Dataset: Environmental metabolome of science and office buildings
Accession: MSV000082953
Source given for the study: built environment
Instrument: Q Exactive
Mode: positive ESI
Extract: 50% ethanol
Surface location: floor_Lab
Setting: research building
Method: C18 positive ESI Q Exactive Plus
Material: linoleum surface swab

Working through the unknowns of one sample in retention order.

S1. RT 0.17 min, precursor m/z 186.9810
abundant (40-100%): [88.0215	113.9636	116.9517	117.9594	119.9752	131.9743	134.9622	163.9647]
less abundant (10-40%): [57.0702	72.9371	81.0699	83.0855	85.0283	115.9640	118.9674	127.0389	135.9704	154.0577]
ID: Likely inorganic or metal-containing ion. This scan alone may not settle the call. (p = 0.78)

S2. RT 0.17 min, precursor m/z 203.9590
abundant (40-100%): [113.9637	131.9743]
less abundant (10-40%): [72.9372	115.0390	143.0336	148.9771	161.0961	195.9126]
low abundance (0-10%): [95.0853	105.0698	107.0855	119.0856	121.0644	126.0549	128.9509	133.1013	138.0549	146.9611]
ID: Probably not a sample metabolite as such: iron adduct ion, FeC4H6NO5+. (p = 0.82)

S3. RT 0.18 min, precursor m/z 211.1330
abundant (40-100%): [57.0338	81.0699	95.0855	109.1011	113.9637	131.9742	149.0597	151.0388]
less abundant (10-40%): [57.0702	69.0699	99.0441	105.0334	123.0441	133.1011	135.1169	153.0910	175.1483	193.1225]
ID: Likely formula C12H18O3 ([M+H]+, ion C12H19O3+). (p = 0.98).
Peak formulas, by exact mass: m/z 57.0338 C3H5O+ | m/z 57.0702 C4H9+ | m/z 69.0699 C5H9+ | m/z 81.0699 C6H9+ | m/z 95.0855 C7H11+ | m/z 99.0441 C5H7O2+ | m/z 105.0334 C7H5O+ | m/z 109.1011 C8H13+ | m/z 123.0441 C7H7O2+ (loss of C5H12O) | m/z 133.1011 C10H13+ (loss of C2H6O3) | m/z 135.1169 C10H15+ (loss of C2H4O3) | m/z 149.0597 C9H9O2+ (loss of C3H10O) | m/z 153.0910 C9H13O2+ (loss of C3H6O) | m/z 193.1225 C12H17O2+ (loss of H2O)

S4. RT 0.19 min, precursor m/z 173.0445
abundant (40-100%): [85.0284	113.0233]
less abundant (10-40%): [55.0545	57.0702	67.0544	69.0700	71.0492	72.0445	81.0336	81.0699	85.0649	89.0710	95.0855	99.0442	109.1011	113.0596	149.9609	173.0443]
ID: Ion formula probably C7H9O5+. (p = 0.87).
Peak formulas, by exact mass: m/z 55.0545 C4H7+ | m/z 57.0702 C4H9+ | m/z 67.0544 C5H7+ | m/z 71.0492 C4H7O+ | m/z 81.0336 C5H5O+ (loss of C2H4O4) | m/z 85.0284 C4H5O2+ (loss of C3H4O3) | m/z 85.0649 C5H9O+ (loss of C2O4) | m/z 99.0442 C5H7O2+ (loss of C2H2O3) | m/z 113.0233 C5H5O3+ (loss of C2H4O2) | m/z 173.0443 C7H9O5+ (precursor)

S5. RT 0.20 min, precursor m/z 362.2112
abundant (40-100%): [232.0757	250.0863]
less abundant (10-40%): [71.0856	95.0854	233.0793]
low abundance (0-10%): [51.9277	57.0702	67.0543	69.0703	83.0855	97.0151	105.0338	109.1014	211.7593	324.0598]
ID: Likely Octocrylene, CCCCC(CC)COC(=O)C(C#N)=C(c1ccccc1)c1ccccc1 (C24H27NO2, [M+H]+). Class: Benzene and substituted derivatives. (p = 0.78).
Ranked candidates for C24H27NO2 [M+H]+: 78% Octocrylene, CCCCC(CC)COC(=O)C(C#N)=C(c1ccccc1)c1ccccc1 | 22% other
Peak formulas, by exact mass: m/z 57.0702 C4H9+ | m/z 67.0543 C5H7+ | m/z 69.0703 C5H9+ | m/z 71.0856 C5H11+ | m/z 83.0855 C6H11+ | m/z 95.0854 C7H11+ | m/z 105.0338 C7H5O+ | m/z 109.1014 C8H13+ | m/z 232.0757 C16H10NO+ | m/z 250.0863 C16H12NO2+

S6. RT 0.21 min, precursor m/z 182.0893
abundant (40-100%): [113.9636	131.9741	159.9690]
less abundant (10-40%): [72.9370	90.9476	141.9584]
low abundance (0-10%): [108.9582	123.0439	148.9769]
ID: Ion formula probably C10H13O3+. The selected precursor is its M+1 isotope peak.

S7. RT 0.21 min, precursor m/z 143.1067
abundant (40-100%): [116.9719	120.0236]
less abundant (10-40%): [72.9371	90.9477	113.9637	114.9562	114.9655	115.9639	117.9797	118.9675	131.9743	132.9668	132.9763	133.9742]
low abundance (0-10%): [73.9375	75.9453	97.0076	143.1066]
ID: Likely formula C8H14O2 ([M+H]+, ion C8H15O2+). Some main peaks are unassigned, so the spectrum may be mixed.

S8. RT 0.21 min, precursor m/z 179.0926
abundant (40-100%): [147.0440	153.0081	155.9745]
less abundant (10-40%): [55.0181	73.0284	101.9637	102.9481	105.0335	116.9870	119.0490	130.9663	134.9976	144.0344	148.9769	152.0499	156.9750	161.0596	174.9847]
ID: Ion formula probably C8H11N4O+. This scan alone may not settle the call. Some main peaks are unassigned, so the spectrum may be mixed.
